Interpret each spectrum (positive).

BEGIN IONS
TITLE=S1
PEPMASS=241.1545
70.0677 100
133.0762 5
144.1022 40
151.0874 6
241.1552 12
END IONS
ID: Best ion formula, uncertain: C12H21N2O3+. Much of the strong signal is not assigned to this ion. tR 3.7 min.

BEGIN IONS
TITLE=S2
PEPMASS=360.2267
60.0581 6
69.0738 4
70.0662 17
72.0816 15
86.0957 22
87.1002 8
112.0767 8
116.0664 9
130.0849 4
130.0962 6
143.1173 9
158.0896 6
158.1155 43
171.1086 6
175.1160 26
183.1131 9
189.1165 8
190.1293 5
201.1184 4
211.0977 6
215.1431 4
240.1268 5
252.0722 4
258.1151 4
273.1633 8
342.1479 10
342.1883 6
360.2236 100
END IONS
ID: Best ion formula, uncertain: C15H30N5O5+. A better scan would help confirm this. tR 3.6 min.

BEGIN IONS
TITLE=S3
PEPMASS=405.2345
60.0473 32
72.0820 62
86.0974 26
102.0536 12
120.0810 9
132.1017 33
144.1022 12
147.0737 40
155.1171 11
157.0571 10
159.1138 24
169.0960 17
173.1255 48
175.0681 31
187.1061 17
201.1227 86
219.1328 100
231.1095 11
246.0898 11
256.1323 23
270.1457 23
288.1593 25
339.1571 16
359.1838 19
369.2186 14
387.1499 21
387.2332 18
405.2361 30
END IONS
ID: Fragments with one fitting formula: 120.0810 C8H10N+, 86.0974 C5H12N+, 72.0820 C4H10N+. Formula: undetermined. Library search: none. tR 3.6 min.

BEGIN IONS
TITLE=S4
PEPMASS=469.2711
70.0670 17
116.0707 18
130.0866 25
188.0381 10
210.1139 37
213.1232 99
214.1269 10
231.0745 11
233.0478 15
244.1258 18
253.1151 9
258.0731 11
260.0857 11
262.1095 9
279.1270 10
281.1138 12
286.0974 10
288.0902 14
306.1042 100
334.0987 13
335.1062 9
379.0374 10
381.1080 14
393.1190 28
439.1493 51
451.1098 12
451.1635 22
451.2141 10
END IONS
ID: Fragments with one fitting formula: 116.0707 C5H10NO2+. Formula: undetermined. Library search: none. tR 3.7 min.

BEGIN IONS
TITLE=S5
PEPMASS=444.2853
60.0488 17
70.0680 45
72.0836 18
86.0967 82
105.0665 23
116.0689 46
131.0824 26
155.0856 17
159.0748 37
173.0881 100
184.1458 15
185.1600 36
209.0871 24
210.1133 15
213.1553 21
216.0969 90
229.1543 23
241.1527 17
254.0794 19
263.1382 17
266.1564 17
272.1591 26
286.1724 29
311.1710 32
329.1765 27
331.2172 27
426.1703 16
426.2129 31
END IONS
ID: Fragments with one fitting formula: 155.0856 C12H11+, 86.0967 C5H12N+. Formula: undetermined. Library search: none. tR 3.8 min.

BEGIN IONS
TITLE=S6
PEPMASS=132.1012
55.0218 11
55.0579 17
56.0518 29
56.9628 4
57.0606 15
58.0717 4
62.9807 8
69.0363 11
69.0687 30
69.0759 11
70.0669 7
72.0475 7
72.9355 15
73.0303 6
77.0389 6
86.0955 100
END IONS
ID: Best ion formula, uncertain: C6H14NO2+. A better scan would help confirm this. tR 3.6 min.

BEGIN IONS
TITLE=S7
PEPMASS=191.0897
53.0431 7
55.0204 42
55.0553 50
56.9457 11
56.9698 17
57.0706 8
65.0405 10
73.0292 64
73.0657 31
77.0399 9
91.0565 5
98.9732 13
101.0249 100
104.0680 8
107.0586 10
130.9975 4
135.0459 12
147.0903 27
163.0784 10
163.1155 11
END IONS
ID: Fragments with one fitting formula: 77.0399 C6H5+, 55.0553 C4H7+. Formula: undetermined. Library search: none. tR 3.7 min.

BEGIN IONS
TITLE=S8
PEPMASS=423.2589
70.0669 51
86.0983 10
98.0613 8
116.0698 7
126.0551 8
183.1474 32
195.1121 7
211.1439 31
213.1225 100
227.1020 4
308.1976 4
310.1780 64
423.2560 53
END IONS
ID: Fragments with one fitting formula: 116.0698 C5H10NO2+, 98.0613 C5H8NO+. Formula: undetermined. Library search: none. tR 3.6 min.

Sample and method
Source given for the study: vinegar
MS platform: Agilent 5977B,  TripleTOF5600
Material: commercial vinegar
Study: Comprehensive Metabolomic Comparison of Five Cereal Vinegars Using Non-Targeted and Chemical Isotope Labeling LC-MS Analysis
Tags: GC-MS, LC-MS
